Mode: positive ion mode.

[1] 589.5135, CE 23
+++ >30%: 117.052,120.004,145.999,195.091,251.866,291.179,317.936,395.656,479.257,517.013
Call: Ion formula probably C33H69N2O6+. Another ion of the same compound would help confirm this. Much of the strong signal is not assigned to this ion. Observed at 419 s.

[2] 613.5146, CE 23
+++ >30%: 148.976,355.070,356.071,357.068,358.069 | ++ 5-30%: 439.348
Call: Ion formula probably C38H70NaO4+. Another ion of the same compound would help confirm this. Much of the strong signal is not assigned to this ion. The spectrum may be mixed. Observed at 420 s.

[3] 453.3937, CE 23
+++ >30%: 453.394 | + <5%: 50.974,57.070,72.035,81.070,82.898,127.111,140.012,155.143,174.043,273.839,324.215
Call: Composition C28H53O4+; not identified further. A better scan would help confirm this. Observed at 421 s.

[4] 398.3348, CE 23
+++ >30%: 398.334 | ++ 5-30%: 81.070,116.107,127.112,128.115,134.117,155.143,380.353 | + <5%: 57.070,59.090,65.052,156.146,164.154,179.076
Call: Composition C24H45O4+; not identified further. What was isolated is the M+1 isotope of that ion. Observed at 429 s.

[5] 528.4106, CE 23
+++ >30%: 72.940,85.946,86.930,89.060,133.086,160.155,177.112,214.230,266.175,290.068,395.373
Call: Ion formula probably C26H58NO9+. Observed at 429 s.

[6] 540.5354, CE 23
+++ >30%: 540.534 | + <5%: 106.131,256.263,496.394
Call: Ion formula probably C34H70NO3+. Observed at 436 s.

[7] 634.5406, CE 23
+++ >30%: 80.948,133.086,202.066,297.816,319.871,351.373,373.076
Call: Ion formula probably C39H72NO5+. Observed at 436 s.

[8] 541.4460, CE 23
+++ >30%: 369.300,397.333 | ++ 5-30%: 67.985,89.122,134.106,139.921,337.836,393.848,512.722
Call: Ion formula probably C32H61O6+. Observed at 441 s.

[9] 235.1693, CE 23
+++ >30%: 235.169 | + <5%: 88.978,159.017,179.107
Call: Ion formula probably C15H23O2+. Observed at 442 s.

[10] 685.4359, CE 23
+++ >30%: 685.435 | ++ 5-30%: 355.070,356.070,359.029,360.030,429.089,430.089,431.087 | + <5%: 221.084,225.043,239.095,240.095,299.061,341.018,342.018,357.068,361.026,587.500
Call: Composition C42H63NaO4P+; not identified further. Another ion of the same compound would help confirm this. The spectrum may be mixed. Observed at 446 s.

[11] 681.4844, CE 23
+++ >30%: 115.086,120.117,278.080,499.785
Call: Ion formula probably C42H67NO4P+. What was isolated is the M+1 isotope of that ion. Observed at 447 s.

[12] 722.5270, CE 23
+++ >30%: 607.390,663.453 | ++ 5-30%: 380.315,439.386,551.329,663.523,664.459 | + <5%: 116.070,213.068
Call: Neutral losses: C3H9N to 663.453. Ranked ion formulas (unconfirmed): C45H73NO4P+, score 0.35. The spectrum may be mixed. Observed at 448 s.

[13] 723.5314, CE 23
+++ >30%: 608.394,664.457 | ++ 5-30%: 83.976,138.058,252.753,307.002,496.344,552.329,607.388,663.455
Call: Ion formula probably C40H77NaO7P+. Another ion of the same compound would help confirm this. The spectrum may be mixed. Observed at 448 s.

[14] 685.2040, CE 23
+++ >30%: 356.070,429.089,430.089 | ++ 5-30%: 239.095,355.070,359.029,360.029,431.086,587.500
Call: Reads as siloxane background ion. Confidence 0.95. The spectrum may be mixed. Observed at 449 s.

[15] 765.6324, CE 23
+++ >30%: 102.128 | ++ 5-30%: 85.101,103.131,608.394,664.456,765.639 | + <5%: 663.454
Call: No annotation. The spectrum may be mixed. Observed at 450 s.

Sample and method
Organism: Homo sapiens
Instrument: Thermo Orbitrap Exploris 240
Preparation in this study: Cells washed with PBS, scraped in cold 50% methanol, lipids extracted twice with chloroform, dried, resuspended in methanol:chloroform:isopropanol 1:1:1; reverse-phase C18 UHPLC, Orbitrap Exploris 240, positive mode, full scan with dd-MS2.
Run details: treatment: HCMV infection (TB40/E-GFP); material: cultured fibroblast cells; strain: HFF-hTERT fibroblasts; time: 48 hours post infection
Study: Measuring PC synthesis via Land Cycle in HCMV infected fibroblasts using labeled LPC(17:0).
